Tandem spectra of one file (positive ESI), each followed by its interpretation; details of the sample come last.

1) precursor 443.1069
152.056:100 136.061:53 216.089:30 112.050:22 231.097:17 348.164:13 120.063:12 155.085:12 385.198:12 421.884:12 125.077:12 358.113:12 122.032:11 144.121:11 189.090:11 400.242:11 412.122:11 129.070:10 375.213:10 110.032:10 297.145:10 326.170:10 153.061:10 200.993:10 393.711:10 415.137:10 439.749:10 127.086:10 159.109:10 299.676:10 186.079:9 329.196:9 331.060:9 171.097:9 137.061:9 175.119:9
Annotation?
Small ions: 155.085 C12H11+, 129.070 C10H9+. RT = 188 s

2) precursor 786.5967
184.072:100[C5H15NO4P+] 365.135:21 185.076:16 185.047:11[C11H7NO2+•] 146.980:11 377.091:10 516.196:9 368.256:9 605.562:9 454.176:9 636.903:9 296.244:9 245.064:8 287.179:8[C22H23+] 366.136:8 595.056:8 438.202:8 453.164:8 550.654:8 599.574:8[C41H75O2+] 208.000:8[C5H7NO6P+] 600.719:8 501.132:8 446.276:8 649.061:8 350.862:7 532.886:7 307.176:7 603.523:7 786.606:7[C44H85NO8P+ precursor] 339.285:7 439.211:7 532.281:7 584.435:7 638.982:7 600.519:7
Best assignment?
Best ion formula, uncertain: C44H85NO8P+. Estimated probability 0.85. RT = 385 s

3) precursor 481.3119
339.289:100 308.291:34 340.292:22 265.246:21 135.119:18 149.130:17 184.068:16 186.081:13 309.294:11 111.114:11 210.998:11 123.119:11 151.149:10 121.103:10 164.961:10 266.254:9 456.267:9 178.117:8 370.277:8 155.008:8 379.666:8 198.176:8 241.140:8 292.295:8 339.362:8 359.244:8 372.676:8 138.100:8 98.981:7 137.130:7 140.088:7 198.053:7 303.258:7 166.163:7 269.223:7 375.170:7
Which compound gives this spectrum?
Unassigned. RT = 390 s

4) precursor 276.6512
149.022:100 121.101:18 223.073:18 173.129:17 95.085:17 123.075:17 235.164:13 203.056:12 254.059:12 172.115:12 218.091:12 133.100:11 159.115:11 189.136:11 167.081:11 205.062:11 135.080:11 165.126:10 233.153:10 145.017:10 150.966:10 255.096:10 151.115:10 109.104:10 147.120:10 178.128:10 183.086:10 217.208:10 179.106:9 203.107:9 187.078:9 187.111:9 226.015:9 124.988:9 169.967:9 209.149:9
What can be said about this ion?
No confident match or formula. RT = 396 s

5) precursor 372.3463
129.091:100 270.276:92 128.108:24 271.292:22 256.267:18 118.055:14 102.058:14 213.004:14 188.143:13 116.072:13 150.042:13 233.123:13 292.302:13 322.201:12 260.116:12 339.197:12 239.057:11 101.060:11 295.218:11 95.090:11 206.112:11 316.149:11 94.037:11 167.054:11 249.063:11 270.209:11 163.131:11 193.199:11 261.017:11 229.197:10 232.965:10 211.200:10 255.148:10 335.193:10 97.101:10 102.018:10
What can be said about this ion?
Best ion formula, uncertain: C22H46NO3+. Much of the strong signal is not assigned to this ion. RT = 397 s

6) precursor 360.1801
163.074:100[C10H11O2+] 105.034:87[C7H5O+] 164.078:23 106.037:23 321.134:5 147.047:4 184.833:4 129.137:4 332.262:4 348.211:4 91.054:4[C7H7+] 163.151:4 165.130:4 71.069:4 339.231:4 119.089:4 205.186:4 275.097:4 168.857:4 324.209:4 161.126:4 187.072:4 261.159:4 270.144:4 315.177:4 313.197:3 321.228:3 107.049:3 139.113:3 211.148:3 328.183:3 343.151:3 109.099:3 122.106:3 133.109:3 295.194:3
Annotation?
Best ion formula, uncertain: C20H26NO5+. This scan alone may not settle the call. Estimated probability 0.81. RT = 410 s

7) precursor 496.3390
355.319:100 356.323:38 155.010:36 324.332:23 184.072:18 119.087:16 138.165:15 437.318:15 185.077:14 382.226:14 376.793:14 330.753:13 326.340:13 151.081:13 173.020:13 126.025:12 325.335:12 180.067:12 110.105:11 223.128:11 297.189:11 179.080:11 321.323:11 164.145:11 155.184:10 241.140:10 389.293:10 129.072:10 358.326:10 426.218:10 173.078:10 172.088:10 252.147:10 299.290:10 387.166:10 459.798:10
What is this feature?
Best ion formula, uncertain: C24H51NO7P+. RT = 441 s

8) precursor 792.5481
184.072:100[C5H15NO4P+] 789.626:10 185.074:10 204.084:6 606.548:6 98.988:4 633.512:3 124.089:3 269.174:3 148.117:3 346.163:3 788.608:3 186.080:3 405.060:3 399.272:3 493.387:3 219.137:3 505.357:3 247.240:3 784.585:3 104.106:3 650.434:3 352.274:3 651.543:3 652.544:3 653.545:3 167.033:3 776.515:2 377.295:2 447.288:2 361.267:2 504.725:2 173.133:2 349.288:2 538.490:2 734.566:2
Best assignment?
Best ion formula, uncertain: C45H79NO8P+. Estimated probability 0.82. RT = 457 s

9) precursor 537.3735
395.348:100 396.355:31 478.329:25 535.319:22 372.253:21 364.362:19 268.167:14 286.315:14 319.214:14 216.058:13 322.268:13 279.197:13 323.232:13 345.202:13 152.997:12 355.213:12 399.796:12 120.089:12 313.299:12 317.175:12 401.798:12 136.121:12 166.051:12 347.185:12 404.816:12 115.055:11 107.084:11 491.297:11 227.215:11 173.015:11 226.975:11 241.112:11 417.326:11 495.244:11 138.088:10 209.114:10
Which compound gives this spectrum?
Mass differences fit C2H8NO4P to 396.355. Small ions: 115.055 C9H7+, 107.084 C8H11+. RT = 462 s

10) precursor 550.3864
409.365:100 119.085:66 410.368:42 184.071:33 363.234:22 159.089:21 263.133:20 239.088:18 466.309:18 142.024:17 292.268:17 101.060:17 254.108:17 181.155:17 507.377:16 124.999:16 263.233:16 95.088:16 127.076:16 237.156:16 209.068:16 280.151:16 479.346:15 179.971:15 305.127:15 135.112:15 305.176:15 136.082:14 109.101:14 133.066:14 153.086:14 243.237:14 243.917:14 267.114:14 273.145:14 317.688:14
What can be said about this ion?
Small ions: 135.112 C5H15N2O2+, 119.085 C9H11+, 109.101 C8H13+, 101.060 C5H9O2+. RT = 487 s

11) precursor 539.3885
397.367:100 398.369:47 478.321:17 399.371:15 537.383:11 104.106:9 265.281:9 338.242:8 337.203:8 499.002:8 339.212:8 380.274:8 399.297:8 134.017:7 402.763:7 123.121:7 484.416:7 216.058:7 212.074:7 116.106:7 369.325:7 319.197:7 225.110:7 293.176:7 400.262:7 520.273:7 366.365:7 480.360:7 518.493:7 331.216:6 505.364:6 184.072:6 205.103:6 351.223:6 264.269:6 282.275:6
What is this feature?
Best ion formula, uncertain: C27H57NO7P+. What was isolated is the M+1 isotope of that ion. Estimated probability 0.66. RT = 492 s

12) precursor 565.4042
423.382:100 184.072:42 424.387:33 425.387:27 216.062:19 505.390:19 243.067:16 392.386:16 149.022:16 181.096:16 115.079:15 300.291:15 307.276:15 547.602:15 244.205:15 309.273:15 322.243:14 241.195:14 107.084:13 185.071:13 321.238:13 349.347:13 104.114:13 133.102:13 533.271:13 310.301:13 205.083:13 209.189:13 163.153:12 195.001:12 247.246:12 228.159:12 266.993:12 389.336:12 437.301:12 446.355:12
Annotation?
Small ions: 107.084 C8H11+. RT = 507 s

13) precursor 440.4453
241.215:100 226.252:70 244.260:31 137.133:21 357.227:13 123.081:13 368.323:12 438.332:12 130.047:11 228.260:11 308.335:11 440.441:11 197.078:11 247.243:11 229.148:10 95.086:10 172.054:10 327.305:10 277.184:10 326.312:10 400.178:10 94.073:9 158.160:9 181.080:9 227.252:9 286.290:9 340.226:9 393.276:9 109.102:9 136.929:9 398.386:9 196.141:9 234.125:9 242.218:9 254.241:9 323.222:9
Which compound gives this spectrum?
Small ions: 137.133 C10H17+, 109.102 C8H13+, 95.086 C7H11+. RT = 514 s

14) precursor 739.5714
184.073:100[C5H15NO4P+] 185.075:28 361.271:17[C23H37O3+] 186.072:15 125.001:12 739.571:12[C42H80N2O6P+ precursor] 360.757:12 683.495:11 680.491:11 557.522:9 537.534:8 182.020:7[C4H9NO5P+] 164.009:7 105.070:7[C8H9+] 559.503:7 309.280:7[C20H37O2+] 147.115:7 145.048:6 362.282:6 736.571:6 257.226:6[C19H29+] 282.271:6 239.146:6 415.294:6 681.477:6 272.150:6 281.287:6 230.085:6 399.323:6[C27H43O2+] 491.389:6 120.965:6 165.005:6[C3H6N2O4P+] 201.159:6[C10H21N2O2+] 441.196:6 335.334:6 403.094:6
Identity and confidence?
A weak lead: SM 37:4;O2, C42H79N2O6P, [M+H]+. Estimated probability 0.58. RT = 532 s

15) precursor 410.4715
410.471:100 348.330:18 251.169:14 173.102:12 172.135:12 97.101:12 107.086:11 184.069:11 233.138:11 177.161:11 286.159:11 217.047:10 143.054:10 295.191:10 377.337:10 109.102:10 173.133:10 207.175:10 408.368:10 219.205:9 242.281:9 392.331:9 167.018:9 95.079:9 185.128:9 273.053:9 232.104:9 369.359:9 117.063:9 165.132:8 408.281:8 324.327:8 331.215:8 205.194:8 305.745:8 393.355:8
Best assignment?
Best ion formula, uncertain: C28H60N+. This scan alone may not settle the call. RT = 539 s

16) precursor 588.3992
545.357:100[C27H55NaO7P+ loss of C2H5N] 546.373:44 588.404:27[C29H60NNaO7P+ precursor] 195.003:26[C3H9NaO6P+] 531.389:23 243.194:20[C14H27O3+] 527.349:20 528.346:17 426.404:17 532.395:16 193.130:15 224.237:15[C15H30N+] 414.262:14[C18H41NO7P+] 176.987:14 425.399:14[C27H53O3+] 403.350:13 169.069:13 329.308:13 143.109:13 184.072:13 189.123:13 263.226:12 449.368:12 541.433:12 301.138:12 336.249:12[C18H35NNaO3+] 275.179:12[C21H23+] 447.389:12 164.008:12[C2H8NNaO4P+] 389.352:12 145.996:11[C2H6NNaO3P+] 585.632:11 205.191:11 109.097:11 135.117:11[C10H15+] 233.186:10[C14H26NaO+]
What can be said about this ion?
A weak lead: LPE 24:0, C29H60NO7P, [M+Na]+. This scan alone may not settle the call. Estimated probability 0.69. RT = 560 s

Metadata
Organism or sample type: Homo sapiens
Instrument: maXis
Material: cystic fibrosis sputum
Dose: pH 5
Clinical group: cystic fibrosis
Treatment: culture in medium at set pH
Title: WinCF pH Experiment Dec 2015
MassIVE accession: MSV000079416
